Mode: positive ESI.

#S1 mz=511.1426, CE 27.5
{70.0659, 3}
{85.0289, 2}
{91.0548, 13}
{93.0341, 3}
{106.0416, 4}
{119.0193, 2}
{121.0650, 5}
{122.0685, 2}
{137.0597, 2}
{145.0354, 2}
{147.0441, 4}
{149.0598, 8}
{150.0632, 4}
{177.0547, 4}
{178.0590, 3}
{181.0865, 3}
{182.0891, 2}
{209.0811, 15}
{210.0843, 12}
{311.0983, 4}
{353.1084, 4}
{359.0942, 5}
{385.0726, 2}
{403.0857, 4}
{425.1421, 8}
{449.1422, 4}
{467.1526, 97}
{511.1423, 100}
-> Ion formula probably C21H28NaO13+. Confidence 0.79.
Peaks:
  91.0548 C7H7+
  121.0650 C8H9O+
  147.0441 C9H7O2+
  149.0598 C9H9O2+
  209.0811 C11H13O4+
  311.0983 C11H19O10+
  353.1084 C13H21O11+
  403.0857 C14H20NaO12+
  425.1421 C18H26NaO10+ (C3H2O3 lost)
  467.1526 C20H28NaO11+ (CO2 lost)
  511.1423 precursor

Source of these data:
Species named by the depositors: Artocarpus heterophyllus
Acquired on: Q Exactive
Study: Reference metabolome of Artocarpus heterophyllus, several tissues, redundant spectra removed
